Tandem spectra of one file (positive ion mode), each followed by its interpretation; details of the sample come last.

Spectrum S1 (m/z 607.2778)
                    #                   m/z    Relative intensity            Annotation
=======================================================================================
                    1               308.126                   100        C17H19NNaO3+
                    2               309.129                    19
                    3               320.125                    20        C18H19NNaO3+
                    4               321.129                     4
                    5               322.141                    29        C18H21NNaO3+
                    6               323.144                     6
                    7               338.137                     4
-> Likely formula C35H40N2O6 ([M+Na]+, ion C35H40N2NaO6+). Class: Benzodioxoles. This ion alone may not settle the call. Elutes at 6.1 min.

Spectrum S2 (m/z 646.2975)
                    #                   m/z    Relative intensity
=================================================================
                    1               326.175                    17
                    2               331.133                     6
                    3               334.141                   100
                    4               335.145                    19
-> Ranked ion formulas (unconfirmed): C30H49NO12P+ (score 0.13, explains 100%). Elutes at 6.6 min.

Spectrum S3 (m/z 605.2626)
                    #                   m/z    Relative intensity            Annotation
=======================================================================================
                    1               308.126                   100        C17H19NNaO3+
                    2               309.129                    16
                    3               320.126                    35        C18H19NNaO3+
                    4               321.126                     8
                    5               322.106                     5
                    6               322.139                    13        C15H23NaO6+•
                    7               338.137                     4
-> Likely formula C35H38N2O6 ([M+Na]+, ion C35H38N2NaO6+). This ion alone may not settle the call. Elutes at 6.1 min.

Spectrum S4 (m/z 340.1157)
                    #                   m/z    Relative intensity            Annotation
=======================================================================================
                    1               103.057                     4
                    2               105.070                     3               C8H9+
                    3               131.049                     5              C9H7O+
                    4               135.044                    13             C8H7O2+
                    5               149.060                     7             C9H9O2+
                    6               150.065                    11
                    7               151.076                     8            C9H11O2+
                    8               152.079                     4
                    9               161.059                     4            C10H9O2+
                   10               162.065                     6
                   11               165.090                    10
                   12               177.093                     8
                   13               178.092                     3
                   14               340.115                   100 C17H19NNaO5+ (precursor)
-> Tentatively Piperodione, O=C(CCC(=O)c1ccc2c(c1)OCO2)C(=O)N1CCCCC1 (C17H19NO5, [M+Na]+). This ion alone may not settle the call. Elutes at 5.6 min.

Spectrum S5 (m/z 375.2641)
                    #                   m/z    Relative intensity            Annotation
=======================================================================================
                    1                72.082                     4
                    2                98.061                     9             C5H8NO+
                    3               135.044                    89             C8H7O2+
                    4               136.047                     9
                    5               140.108                     3
                    6               149.061                     3
                    7               208.169                    12           C13H22NO+
                    8               330.206                   100 C20H28NO3+ (C2H7N lost)
                    9               331.210                    19
-> Likely formula C22H34N2O3 ([M+H]+, ion C22H35N2O3+). Class: Benzodioxoles. Elutes at 6.9 min.

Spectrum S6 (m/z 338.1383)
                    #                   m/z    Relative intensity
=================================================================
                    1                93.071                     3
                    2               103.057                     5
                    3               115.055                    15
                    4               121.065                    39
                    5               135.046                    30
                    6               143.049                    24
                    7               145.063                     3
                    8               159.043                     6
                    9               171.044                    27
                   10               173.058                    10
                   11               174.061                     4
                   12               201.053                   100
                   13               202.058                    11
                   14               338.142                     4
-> Small ions: 121.065 C8H9O+, 115.055 C9H7+. Ranked ion formulas (unconfirmed): C12H24N3O6S+ (score 0.31, explains 84%). Elutes at 5.5 min.

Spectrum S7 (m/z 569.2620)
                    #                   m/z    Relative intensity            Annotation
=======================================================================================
                    1               296.125                   100        C16H19NNaO3+
                    2               297.129                    20
                    3               314.136                    25        C16H21NNaO4+
                    4               315.139                     5
-> Best ion formula, uncertain: C32H38N2NaO6+. Elutes at 5.9 min.

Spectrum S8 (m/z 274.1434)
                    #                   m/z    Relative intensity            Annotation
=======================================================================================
                    1               124.076                    21 C7H10NO+ from *C=CC(=O)N1CCCC1
                    2               135.044                   100 C8H7O2+ methylenedioxybenzyl or methoxybenzoyl
                    3               136.048                     8
                    4               139.099                     5
                    5               274.143                    24 C16H20NO3+ (precursor)
-> Likely Piperamide-C5:1, O=C(C=CCCc1ccc2c(c1)OCO2)N1CCCC1 (C16H19NO3, [M+H]+). Class: Benzodioxoles. Elutes at 5.5 min.
Structure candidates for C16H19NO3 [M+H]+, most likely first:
- 71% Piperamide-C5:1, O=C(C=CCCc1ccc2c(c1)OCO2)N1CCCC1
- 29% none of these

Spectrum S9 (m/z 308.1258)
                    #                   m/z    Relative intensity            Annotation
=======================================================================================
                    1               112.076                     6            C6H10NO+
                    2               155.054                     3
                    3               167.049                     8             C12H7O+
                    4               169.065                     2             C12H9O+
                    5               173.057                     4          C9H10NaO2+
                    6               185.061                     2            C12H9O2+
                    7               195.043                    16
                    8               196.047                     3
                    9               201.055                     5            C12H9O3+
                   10               202.056                     2
                   11               213.056                     3
                   12               225.054                     6 C14H9O3+ (C3H10NNa lost)
                   13               288.197                     3
                   14               308.126                   100 C17H19NNaO3+ (precursor)
-> The ion is C17H19NNaO3+. Class: Benzodioxoles. This ion alone may not settle the call. Elutes at 6.1 min.

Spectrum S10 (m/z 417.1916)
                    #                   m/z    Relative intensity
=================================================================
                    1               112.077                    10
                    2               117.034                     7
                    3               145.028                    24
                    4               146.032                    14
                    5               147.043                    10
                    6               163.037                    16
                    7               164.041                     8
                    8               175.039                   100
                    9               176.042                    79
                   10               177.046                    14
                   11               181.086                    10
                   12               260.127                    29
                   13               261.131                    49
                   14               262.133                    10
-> Unassigned. Elutes at 5.8 min.

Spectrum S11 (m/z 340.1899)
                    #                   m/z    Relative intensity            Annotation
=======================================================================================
                    1               112.075                    24            C6H10NO+
                    2               129.070                     9              C10H9+
                    3               131.051                    13
                    4               135.044                    76             C8H7O2+
                    5               138.090                     7            C8H12NO+
                    6               149.023                   100             C8H5O3+
                    7               157.064                    21             C11H9O+
                    8               166.123                     9           C10H16NO+
                    9               185.058                     7
                   10               187.075                    52           C12H11O2+
                   11               227.099                     7
                   12               229.051                    11
                   13               314.135                     8
                   14               338.175                     6
-> Best ion formula, uncertain: C21H26NO3+. Elutes at 5.8 min.

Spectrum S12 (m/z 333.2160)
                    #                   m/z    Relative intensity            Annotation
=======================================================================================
                    1                86.099                     4
                    2               135.044                    42             C8H7O2+
                    3               136.048                     4
                    4               138.092                     7            C8H12NO+
                    5               149.060                     6             C9H9O2+
                    6               153.114                     3
                    7               161.060                     6            C10H9O2+
                    8               288.160                   100 C17H22NO3+ (C2H7N lost)
                    9               289.162                    15
-> Best ion formula, uncertain: C19H29N2O3+. Elutes at 6.0 min.

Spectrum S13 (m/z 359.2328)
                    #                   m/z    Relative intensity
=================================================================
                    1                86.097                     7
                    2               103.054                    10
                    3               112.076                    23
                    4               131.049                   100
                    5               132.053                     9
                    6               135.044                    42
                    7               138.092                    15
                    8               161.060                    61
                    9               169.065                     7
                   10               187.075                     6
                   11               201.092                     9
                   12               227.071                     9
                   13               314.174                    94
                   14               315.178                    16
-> Neutral losses: C2H7N to 314.174. Ranked ion formulas (unconfirmed): C21H31N2O3+ (score 0.88, explains 77%). Top candidate: [M+H]+ of C21H30N2O3. Under C21H31N2O3+: peaks explained: 314.174 C19H24NO3+, 201.092 C13H13O2+, 187.075 C12H11O2+, 169.065 C12H9O+, 161.060 C10H9O2+, 138.092 C8H12NO+, 135.044 C8H7O2+, 131.049 C9H7O+, 112.076 C6H10NO+, 103.054 C8H7+, 86.097 C5H12N+. Elutes at 6.5 min.

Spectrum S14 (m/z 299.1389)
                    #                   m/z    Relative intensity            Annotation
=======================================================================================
                    1               112.077                    15
                    2               131.050                     5
                    3               145.026                     3
                    4               147.045                     5             C9H7O2+
                    5               151.039                    16             C8H7O3+
                    6               159.046                     7
                    7               175.038                   100            C10H7O3+
                    8               176.043                     3
                    9               199.040                    13            C12H7O3+
                   10               217.049                    28
-> Best ion formula, uncertain: C17H19N2O3+. Elutes at 5.5 min.

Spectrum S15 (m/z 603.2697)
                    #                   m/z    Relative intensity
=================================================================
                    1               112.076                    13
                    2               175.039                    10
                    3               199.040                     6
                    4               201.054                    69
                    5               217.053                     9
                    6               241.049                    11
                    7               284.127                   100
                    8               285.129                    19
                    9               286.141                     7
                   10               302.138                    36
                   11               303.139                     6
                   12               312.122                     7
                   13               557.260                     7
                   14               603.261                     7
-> Small ions: 112.076 C6H10NO+. Ranked ion formulas (unconfirmed): C34H39N2O8+ (score 0.45, explains 96%). Elutes at 6.4 min.

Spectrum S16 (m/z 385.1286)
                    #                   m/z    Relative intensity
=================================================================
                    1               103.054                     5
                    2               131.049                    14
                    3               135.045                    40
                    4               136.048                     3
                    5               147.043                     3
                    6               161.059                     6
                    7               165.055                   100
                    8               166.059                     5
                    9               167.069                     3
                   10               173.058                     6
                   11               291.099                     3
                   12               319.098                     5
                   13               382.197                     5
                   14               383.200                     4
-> No annotation. Elutes at 6.3 min.

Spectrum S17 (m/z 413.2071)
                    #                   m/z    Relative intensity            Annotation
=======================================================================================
                    1               112.076                     5            C6H10NO+
                    2               117.033                     4
                    3               145.028                    25             C9H5O2+
                    4               147.045                     4
                    5               154.086                     4           C8H12NO2+
                    6               163.039                    11             C9H7O3+
                    7               175.039                   100            C10H7O3+
                    8               176.042                    11
                    9               260.128                    37          C15H18NO3+
                   10               261.131                     6
-> Likely formula C23H28N2O5 ([M+H]+, ion C23H29N2O5+). Class: Benzodioxoles. Elutes at 5.8 min.

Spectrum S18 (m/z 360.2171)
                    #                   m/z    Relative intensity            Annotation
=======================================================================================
                    1                86.098                    51
                    2               112.077                     6
                    3               117.035                     3
                    4               135.044                   100             C8H7O2+
                    5               136.048                    11
                    6               145.029                     6             C9H5O2+
                    7               147.039                     4
                    8               149.022                     4             C8H5O3+
                    9               161.060                     4
                   10               163.036                     5
                   11               175.041                    26
                   12               229.122                     9           C15H17O2+
                   13               330.170                     8 C19H24NO4+ (C2H6 lost)
                   14               360.213                    19 C21H30NO4+ (precursor)
-> Best ion formula, uncertain: C21H30NO4+. The call may need more than this one scan. Elutes at 5.4 min.

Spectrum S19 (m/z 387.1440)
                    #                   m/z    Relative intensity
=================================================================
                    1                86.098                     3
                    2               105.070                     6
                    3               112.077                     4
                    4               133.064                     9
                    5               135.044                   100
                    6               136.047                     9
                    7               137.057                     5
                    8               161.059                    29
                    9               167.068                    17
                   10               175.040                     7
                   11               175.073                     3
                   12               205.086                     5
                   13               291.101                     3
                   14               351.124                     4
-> Small ions: 105.070 C8H9+. Elutes at 5.5 min.

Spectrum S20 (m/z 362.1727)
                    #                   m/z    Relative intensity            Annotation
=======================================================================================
                    1               135.042                     4           C6H8NaO2+
                    2               160.073                     3          C8H11NNaO+
                    3               173.063                     4
                    4               201.057                     4
                    5               201.113                    23        C11H16NNaO+•
                    6               286.143                     2 C17H20NO3+ (C4H5Na lost)
                    7               362.173                   100 C21H25NNaO3+ (precursor)
-> Tentatively Dehydropipernonaline, O=C(C=CC=CCCC=Cc1ccc2c(c1)OCO2)N1CCCCC1 (C21H25NO3, [M+Na]+). Class: Benzodioxoles. This ion alone may not settle the call. Elutes at 7.0 min.

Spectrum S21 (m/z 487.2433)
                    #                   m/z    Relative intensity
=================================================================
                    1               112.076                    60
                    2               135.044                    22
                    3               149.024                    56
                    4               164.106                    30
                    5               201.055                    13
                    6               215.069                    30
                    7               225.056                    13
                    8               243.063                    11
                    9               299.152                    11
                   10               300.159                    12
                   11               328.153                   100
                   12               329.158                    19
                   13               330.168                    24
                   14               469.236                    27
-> Small ions: 112.076 C6H10NO+. Elutes at 5.8 min.

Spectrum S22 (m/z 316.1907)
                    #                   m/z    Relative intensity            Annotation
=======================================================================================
                    1               112.075                    31            C6H10NO+
                    2               137.060                   100             C8H9O2+
                    3               138.063                    11
                    4               149.059                     8             C9H9O2+
                    5               151.098                     6
                    6               157.066                    10
                    7               164.106                     8           C10H14NO+
                    8               179.130                    15          C11H17NO+•
                    9               180.136                    10
                   10               187.076                     6           C12H11O2+
                   11               189.091                    33           C12H13O2+
                   12               203.108                     7           C13H15O2+
                   13               231.100                     6
                   14               316.191                    41 C19H26NO3+ (precursor)
-> Best ion formula, uncertain: C19H26NO3+. The call may need more than this one scan. Elutes at 5.8 min.

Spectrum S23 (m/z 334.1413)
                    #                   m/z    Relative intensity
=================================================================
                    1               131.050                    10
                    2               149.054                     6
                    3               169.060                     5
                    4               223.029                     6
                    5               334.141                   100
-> The ion is C19H21NNaO3+. This ion alone may not settle the call. Elutes at 6.5 min.

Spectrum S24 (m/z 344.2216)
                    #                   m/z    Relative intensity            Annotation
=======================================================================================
                    1                86.098                     6
                    2               112.076                    15            C6H10NO+
                    3               131.048                    12
                    4               137.060                   100             C8H9O2+
                    5               138.063                     7
                    6               138.091                     9            C8H12NO+
                    7               157.065                     7             C11H9O+
                    8               163.075                    10           C10H11O2+
                    9               164.079                     5
                   10               166.121                     9
                   11               199.111                     8            C14H15O+
                   12               208.167                     8
                   13               231.138                    15           C15H19O2+
                   14               344.221                    37 C21H30NO3+ (precursor)
-> Likely formula C21H29NO3 ([M+H]+, ion C21H30NO3+). Class: Phenols. Elutes at 6.4 min.
Structure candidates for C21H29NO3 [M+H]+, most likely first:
- 18% COc1cc(C=CCCCCC=CC(=O)N2CCCCC2)ccc1O (in silico)
- 82% none of these

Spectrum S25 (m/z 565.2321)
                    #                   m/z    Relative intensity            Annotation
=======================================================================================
                    1               294.110                   100        C16H17NNaO3+
                    2               295.113                    18
                    3               312.120                    16        C16H19NNaO4+
                    4               313.124                     3
                    5               435.667                     4
-> Best ion formula, uncertain: C32H34N2NaO6+. Elutes at 5.6 min.

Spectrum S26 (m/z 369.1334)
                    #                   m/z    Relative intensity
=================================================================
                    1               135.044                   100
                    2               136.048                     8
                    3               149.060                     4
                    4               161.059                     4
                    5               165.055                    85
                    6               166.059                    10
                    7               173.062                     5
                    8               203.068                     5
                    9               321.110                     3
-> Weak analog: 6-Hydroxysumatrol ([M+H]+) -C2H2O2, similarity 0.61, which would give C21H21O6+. Elutes at 5.8 min.

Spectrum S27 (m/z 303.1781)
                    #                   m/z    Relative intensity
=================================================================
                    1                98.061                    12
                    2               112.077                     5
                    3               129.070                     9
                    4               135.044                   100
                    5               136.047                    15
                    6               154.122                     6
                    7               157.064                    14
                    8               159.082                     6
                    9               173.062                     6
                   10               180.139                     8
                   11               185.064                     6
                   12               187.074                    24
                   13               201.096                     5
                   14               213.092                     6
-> Small ions: 129.070 C10H9+, 98.061 C5H8NO+. Elutes at 6.3 min.

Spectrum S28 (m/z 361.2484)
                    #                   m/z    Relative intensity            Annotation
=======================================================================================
                    1                86.098                    11
                    2               112.076                    14            C6H10NO+
                    3               135.044                   100             C8H7O2+
                    4               136.047                     8
                    5               149.060                     3
                    6               154.123                     3
                    7               168.138                     7           C10H18NO+
                    8               187.075                     6           C12H11O2+
                    9               194.154                    21           C12H20NO+
                   10               201.090                     4
                   11               213.091                    11
                   12               231.101                    11           C14H15O3+
                   13               316.191                    78 C19H26NO3+ (C2H7N lost)
                   14               317.194                    13
-> Likely formula C21H32N2O3 ([M+H]+, ion C21H33N2O3+). Class: Benzodioxoles. Elutes at 6.7 min.

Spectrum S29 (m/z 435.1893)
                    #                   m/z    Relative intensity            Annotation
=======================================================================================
                    1               138.092                     6            C8H12NO+
                    2               149.080                     2            C6H13O4+
                    3               175.039                     2            C10H7O3+
                    4               176.069                     3         C8H11NNaO2+
                    5               221.164                     3          C13H21N2O+
                    6               243.147                    30        C13H20N2NaO+
                    7               244.150                     5
                    8               261.158                     4       C13H22N2NaO2+
                    9               267.027                     2          C13H8NaO5+
                   10               268.060                     2          C15H10NO4+
                   11               282.110                     4        C15H17NNaO3+
                   12               306.111                     3        C17H17NNaO3+
                   13               351.132                     1 C18H20N2NaO4+ (C5H8O lost)
                   14               435.190                   100 C23H28N2NaO5+ (precursor)
-> Likely formula C23H28N2O5 ([M+Na]+, ion C23H28N2NaO5+). This ion alone may not settle the call. Elutes at 5.8 min.

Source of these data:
Source given for the study: food metagenome
Instrument: maXis
Extract: ethanol
Method: dilution 5x
Study: GFOP - Food - Plate16 fruit/veg
Keywords: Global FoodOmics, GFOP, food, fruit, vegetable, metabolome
